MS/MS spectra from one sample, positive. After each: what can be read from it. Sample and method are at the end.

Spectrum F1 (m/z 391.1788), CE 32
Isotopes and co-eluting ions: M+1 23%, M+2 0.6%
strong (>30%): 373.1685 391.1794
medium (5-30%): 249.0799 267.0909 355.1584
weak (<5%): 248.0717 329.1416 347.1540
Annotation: Mass differences fit H2O to 373.1685, 2 H2O to 355.1584. No formula scored well. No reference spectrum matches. It comes off at 650 s.

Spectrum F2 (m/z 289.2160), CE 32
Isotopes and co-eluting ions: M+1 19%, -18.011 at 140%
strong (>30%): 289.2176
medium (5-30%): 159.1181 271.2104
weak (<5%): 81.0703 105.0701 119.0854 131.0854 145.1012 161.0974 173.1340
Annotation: The ion is C19H29O2+. (p = 1.00). It comes off at 650 s.
Peaks:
- 81.0703 C6H9+
- 105.0701 C8H9+
- 119.0854 C9H11+
- 131.0854 C10H11+
- 145.1012 C11H13+
- 289.2176 C19H29O2+ (precursor)

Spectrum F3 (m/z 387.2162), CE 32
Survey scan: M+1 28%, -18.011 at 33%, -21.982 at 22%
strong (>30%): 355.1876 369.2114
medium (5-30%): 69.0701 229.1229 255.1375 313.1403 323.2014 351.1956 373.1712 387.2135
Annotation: C21H32NaO5+; most likely C21H32O5 as [M+Na]+. No structure assigned. (p = 0.81). It comes off at 651 s.
Peaks:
- 69.0701 C5H9+
- 229.1229 C15H17O2+
- 313.1403 C17H22NaO4+ loss of C4H10O
- 355.1876 C20H28NaO4+ loss of CH4O
- 387.2135 C21H32NaO5+ (precursor)

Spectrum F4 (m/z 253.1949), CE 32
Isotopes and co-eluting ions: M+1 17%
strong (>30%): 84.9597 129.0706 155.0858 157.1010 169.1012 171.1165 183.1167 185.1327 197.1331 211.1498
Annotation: Mass differences fit C4H8 to 197.1331, C5H8 to 185.1327. Tentative formulas, best first: C19H25+ (score 0.68, explains 56%). Under C19H25+: peaks explained: 197.1331 C15H17+, 185.1327 C14H17+, 183.1167 C14H15+, 171.1165 C13H15+, 169.1012 C13H13+, 157.1010 C12H13+, 155.0858 C12H11+, 129.0706 C10H9+. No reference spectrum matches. It comes off at 651 s.

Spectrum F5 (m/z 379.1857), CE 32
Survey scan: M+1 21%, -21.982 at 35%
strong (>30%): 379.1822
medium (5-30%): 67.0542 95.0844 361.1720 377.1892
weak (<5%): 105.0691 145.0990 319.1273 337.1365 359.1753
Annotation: Fragments with one fitting formula: 67.0542 C5H7+. No formula scored well. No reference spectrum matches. It comes off at 651 s.

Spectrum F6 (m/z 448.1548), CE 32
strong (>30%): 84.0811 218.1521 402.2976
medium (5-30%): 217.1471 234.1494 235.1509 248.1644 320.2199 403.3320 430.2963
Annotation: Fragments with one fitting formula: 84.0811 C5H10N+. No formula scored well. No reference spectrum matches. The spectrum may be mixed. It comes off at 651 s.

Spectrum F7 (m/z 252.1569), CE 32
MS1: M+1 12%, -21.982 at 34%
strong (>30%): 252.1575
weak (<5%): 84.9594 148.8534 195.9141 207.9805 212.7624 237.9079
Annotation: The ion is C12H23NNaO3+. This ion alone may not settle the call. It comes off at 652 s.

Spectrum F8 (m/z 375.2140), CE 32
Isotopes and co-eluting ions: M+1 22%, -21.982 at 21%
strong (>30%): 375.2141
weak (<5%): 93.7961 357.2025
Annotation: The ion is C20H32NaO5+. A better scan would help confirm this. It comes off at 653 s.

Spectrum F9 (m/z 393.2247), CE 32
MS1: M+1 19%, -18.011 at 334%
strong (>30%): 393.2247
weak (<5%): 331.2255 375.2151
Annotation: The ion is C20H34NaO6+. A better scan would help confirm this. (p = 0.91). It comes off at 653 s.
Ranked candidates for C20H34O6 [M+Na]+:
- 6-keto-PGF1a, CCCCCC(O)C=CC1C(O)CC(O)C1CC(=O)CCCCC(=O)O 0.28
- grayanotoxin III, CC1(O)CC23CC(O)C4(O)C(CC(O)C4(C)C)C(C)(O)C2CCC1C3O 0.04
- Kalmanol, CC1(O)CC2(O)CC(O)C3(O)C(CC(O)C3(C)C)C(C)(O)C3CCC1C32 0.04
- something else 0.64
Peaks:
- 331.2255 C19H32NaO3+ loss of CH2O3
- 375.2151 C20H32NaO5+ loss of H2O
- 393.2247 C20H34NaO6+ (precursor)

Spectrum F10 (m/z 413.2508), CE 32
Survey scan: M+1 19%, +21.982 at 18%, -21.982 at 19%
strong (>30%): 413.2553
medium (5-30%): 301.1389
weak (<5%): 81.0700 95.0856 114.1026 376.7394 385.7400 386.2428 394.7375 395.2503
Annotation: Fragments with one fitting formula: 114.1026 C5H12N3+, 95.0856 C7H11+, 81.0700 C6H9+. No formula scored well. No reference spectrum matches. It comes off at 654 s.

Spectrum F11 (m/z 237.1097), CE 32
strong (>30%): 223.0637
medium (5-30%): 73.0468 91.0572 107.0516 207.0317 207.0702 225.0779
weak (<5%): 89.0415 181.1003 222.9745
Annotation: Likely siloxane background ion. (p = 0.95) The spectrum may be mixed. It comes off at 654 s.

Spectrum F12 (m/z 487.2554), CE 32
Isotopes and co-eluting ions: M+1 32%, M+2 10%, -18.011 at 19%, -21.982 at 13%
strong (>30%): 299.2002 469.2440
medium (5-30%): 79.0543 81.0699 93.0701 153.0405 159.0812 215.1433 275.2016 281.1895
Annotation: Ion formula probably C25H35N4O6+. (p = 0.77). It comes off at 654 s.
Peaks:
- 79.0543 C6H7+
- 81.0699 C6H9+
- 93.0701 C7H9+
- 153.0405 C5H5N4O2+
- 159.0812 C11H11O+
- 215.1433 C15H19O+
- 275.2016 C18H27O2+
- 281.1895 C20H25O+
- 299.2002 C20H27O2+
- 469.2440 C25H33N4O5+ loss of H2O

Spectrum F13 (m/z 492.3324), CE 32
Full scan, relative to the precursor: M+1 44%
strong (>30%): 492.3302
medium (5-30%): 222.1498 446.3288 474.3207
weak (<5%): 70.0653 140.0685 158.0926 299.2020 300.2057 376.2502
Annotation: Ion formula probably C28H46NO6+. It comes off at 654 s.

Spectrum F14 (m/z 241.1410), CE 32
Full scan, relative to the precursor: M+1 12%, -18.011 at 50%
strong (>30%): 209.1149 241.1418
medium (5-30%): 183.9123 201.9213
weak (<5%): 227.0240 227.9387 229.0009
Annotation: Ion formula probably C11H22NaO4+. A better scan would help confirm this. (p = 0.79). It comes off at 655 s.
Peaks:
- 209.1149 C10H18NaO3+ loss of CH4O
- 241.1418 C11H22NaO4+ (precursor)

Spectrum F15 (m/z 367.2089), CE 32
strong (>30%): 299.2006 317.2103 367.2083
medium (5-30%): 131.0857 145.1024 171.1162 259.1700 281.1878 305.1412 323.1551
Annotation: Ion formula probably C18H32NaO6+. The spectrum may be mixed. It comes off at 655 s.

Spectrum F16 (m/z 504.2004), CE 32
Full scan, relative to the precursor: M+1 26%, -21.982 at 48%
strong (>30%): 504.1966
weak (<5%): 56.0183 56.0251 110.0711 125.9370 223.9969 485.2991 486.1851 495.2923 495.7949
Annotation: Fragments with one fitting formula: 110.0711 C5H8N3+. No formula scored well. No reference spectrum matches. It comes off at 656 s.

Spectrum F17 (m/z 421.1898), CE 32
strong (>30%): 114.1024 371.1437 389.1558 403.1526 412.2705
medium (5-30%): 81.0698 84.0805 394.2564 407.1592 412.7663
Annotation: Fragments with one fitting formula: 114.1024 C5H12N3+, 84.0805 C5H10N+, 81.0698 C6H9+. No formula scored well. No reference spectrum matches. The spectrum may be mixed. It comes off at 656 s.

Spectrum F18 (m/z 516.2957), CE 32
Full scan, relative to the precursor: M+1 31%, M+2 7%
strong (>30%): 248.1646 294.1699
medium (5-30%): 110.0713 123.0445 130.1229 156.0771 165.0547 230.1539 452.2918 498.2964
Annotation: Ion formula probably C29H42NO7+. A better scan would help confirm this. (p = 0.78). It comes off at 657 s.
Ranked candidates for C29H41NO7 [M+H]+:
- CCC(C)C(C(=O)O)N1Cc2c(cc(O)c3c2OC2(C3)C(C)CCC3C(C)(C)C(O)C(O)CC32C)C1=O 0.29
- something else 0.71
Peaks:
- 123.0445 C7H7O2+
- 130.1229 C7H16NO+
- 165.0547 C9H9O3+
- 230.1539 C15H20NO+
- 248.1646 C15H22NO2+
- 294.1699 C16H24NO4+

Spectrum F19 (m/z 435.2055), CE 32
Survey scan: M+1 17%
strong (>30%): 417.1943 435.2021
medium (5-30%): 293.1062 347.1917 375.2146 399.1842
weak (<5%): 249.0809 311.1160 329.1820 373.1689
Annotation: Mass differences fit H2O to 417.1943, 2 H2O to 399.1842. Tentative formulas, best first: C21H31N4O4S+ (score 0.20, explains 91%). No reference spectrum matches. It comes off at 657 s.

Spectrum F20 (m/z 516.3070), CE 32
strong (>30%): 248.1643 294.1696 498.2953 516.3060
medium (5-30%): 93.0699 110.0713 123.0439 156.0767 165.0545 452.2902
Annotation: Tentative formulas, best first: C28H42N3O6+ (score 0.86, explains 97%). Top candidate: [M+H]+ of C28H41N3O6. Under C28H42N3O6+: main product ions: 498.2953 C28H40N3O5+, 452.2902 C27H38N3O3+, 294.1696 C16H24NO4+, 248.1643 C15H22NO2+, 165.0545 C9H9O3+, 156.0767 C6H10N3O2+, 123.0439 C7H7O2+, 110.0713 C5H8N3+, 93.0699 C7H9+. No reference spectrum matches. The spectrum may be mixed. It comes off at 658 s.

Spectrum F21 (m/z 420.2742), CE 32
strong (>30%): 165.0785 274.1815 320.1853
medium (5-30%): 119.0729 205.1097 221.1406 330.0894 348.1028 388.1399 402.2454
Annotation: Ion formula probably C24H38NO5+. (p = 0.72) The spectrum may be mixed. It comes off at 658 s.
Peaks:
- 119.0729 C8H9N+•
- 165.0785 C9H11NO2+•
- 205.1097 C12H15NO2+•
- 320.1853 C18H26NO4+

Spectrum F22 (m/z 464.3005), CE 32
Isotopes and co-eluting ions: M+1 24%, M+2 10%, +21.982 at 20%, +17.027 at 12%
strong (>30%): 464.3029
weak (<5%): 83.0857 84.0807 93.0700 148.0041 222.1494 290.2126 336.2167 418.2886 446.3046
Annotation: The ion is C26H42NO6+. A better scan would help confirm this. (p = 0.97). It comes off at 659 s.
Peaks:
- 83.0857 C6H11+
- 84.0807 C5H10N+
- 93.0700 C7H9+
- 222.1494 C13H20NO2+
- 290.2126 C18H28NO2+
- 336.2167 C19H30NO4+
- 464.3029 C26H42NO6+ (precursor)

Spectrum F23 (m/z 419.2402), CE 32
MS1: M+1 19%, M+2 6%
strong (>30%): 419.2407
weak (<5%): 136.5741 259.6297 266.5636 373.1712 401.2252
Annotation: Ion formula probably C22H36NaO6+. A better scan would help confirm this. It comes off at 659 s.

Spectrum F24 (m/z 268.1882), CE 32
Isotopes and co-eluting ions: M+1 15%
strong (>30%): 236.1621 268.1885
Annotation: Ion formula probably C13H27NNaO3+. (p = 0.54). It comes off at 659 s.
Peaks:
- 236.1621 C12H23NNaO2+ loss of CH4O
- 268.1885 C13H27NNaO3+ (precursor)

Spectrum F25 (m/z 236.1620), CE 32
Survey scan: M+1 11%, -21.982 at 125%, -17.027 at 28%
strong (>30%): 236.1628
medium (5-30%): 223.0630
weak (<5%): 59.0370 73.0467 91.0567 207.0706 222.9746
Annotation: Likely siloxane background ion. (p = 0.95). It comes off at 660 s.

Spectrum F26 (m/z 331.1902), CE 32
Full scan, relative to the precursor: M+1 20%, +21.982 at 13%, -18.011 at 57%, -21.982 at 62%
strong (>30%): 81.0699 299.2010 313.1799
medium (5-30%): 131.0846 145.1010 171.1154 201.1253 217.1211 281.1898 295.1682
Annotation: The ion is C20H27O4+. (p = 1.00). It comes off at 662 s.
Peaks:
- 81.0699 C6H9+
- 145.1010 C11H13+
- 313.1799 C20H25O3+ loss of H2O

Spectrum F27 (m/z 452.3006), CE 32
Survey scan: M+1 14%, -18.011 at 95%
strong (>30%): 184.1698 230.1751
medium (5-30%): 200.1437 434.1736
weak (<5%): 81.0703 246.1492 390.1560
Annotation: Tentative formulas, best first: C25H42NO6+ (score 0.89, explains 72%). Under C25H42NO6+: peaks explained: 246.1492 C15H20NO2+, 230.1751 C12H24NO3+, 200.1437 C14H18N+, 184.1698 C11H22NO+, 81.0703 C6H9+. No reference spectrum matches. It comes off at 663 s.

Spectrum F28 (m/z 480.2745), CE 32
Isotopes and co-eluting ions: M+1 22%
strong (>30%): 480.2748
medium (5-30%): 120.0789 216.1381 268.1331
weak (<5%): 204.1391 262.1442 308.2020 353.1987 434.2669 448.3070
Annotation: C29H38NO5+; most likely C29H37NO5 as [M+H]+. No structure assigned. (p = 0.75). It comes off at 664 s.
Peaks:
- 204.1391 C13H18NO+
- 216.1381 C14H18NO+
- 262.1442 C15H20NO3+
- 268.1331 C17H18NO2+
- 308.2020 C21H26NO+
- 353.1987 C22H27NO3+•
- 480.2748 C29H38NO5+ (precursor)

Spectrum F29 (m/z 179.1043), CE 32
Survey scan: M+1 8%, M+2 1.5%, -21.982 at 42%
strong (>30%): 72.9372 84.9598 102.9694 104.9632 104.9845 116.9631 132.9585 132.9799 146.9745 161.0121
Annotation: Ion formula probably C9H16NaO2+. This ion alone may not settle the call. Some main peaks are unassigned, so the spectrum may be mixed. It comes off at 664 s.

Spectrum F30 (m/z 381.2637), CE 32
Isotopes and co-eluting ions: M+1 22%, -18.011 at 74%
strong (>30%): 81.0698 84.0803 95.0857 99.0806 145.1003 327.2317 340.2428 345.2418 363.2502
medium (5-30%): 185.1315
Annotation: Mass differences fit 2 H2O to 345.2418, 3 H2O to 327.2317. Fragments with one fitting formula: 99.0806 C6H11O+, 95.0857 C7H11+, 84.0803 C5H10N+, 81.0698 C6H9+. No formula scored well. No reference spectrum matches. It comes off at 664 s.

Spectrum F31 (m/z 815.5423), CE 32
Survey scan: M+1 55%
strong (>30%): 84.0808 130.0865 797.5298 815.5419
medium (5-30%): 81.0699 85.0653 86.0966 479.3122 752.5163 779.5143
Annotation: Tentatively CCC1C=C(C)CC(C)CC(OC)C2OC(O)(C(=O)C(=O)N3CCCCC3C(=O)OC(C(C)=CC3CCC(N)C(OC=C(C)C)C3)C(C)CCC1=O)C(C)CC2OC or a related isomer (C46H74N2O10, [M+H]+). (p = 0.51). It comes off at 665 s.
Peaks:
- 81.0699 C6H9+
- 84.0808 C5H10N+
- 85.0653 C5H9O+
- 86.0966 C5H12N+
- 130.0865 C6H12NO2+
- 479.3122 C26H43N2O6+
- 797.5298 C46H73N2O9+ loss of H2O
- 815.5419 C46H75N2O10+ (precursor)

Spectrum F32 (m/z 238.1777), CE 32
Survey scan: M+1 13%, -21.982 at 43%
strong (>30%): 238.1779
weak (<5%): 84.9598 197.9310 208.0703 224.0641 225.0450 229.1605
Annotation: The ion is C12H25NNaO2+. This ion alone may not settle the call. It comes off at 666 s.

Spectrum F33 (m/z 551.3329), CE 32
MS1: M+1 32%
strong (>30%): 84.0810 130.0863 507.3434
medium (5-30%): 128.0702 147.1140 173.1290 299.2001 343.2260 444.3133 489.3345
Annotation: Mass differences fit CO2 to 507.3434. Fragments with one fitting formula: 173.1290 C8H17N2O2+, 130.0863 C6H12NO2+, 84.0810 C5H10N+. No formula scored well. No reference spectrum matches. It comes off at 666 s.

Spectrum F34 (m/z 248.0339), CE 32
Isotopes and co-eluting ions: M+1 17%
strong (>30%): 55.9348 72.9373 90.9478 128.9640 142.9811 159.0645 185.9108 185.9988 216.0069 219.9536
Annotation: Likely inorganic or metal-containing ion. (p = 0.80). It comes off at 666 s.

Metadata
Organism or sample type: Homo sapiens
Mass spectrometer: Thermo Q Exactive HF-X Orbitrap
Sample: material: seminal plasma; birth outcome: Live birth; clinical group: normal semen quality; chromatography: Reversed phase; Acquity UPLC HSS T3 C18 (100 x 2.1mm, 1.8um)
Study: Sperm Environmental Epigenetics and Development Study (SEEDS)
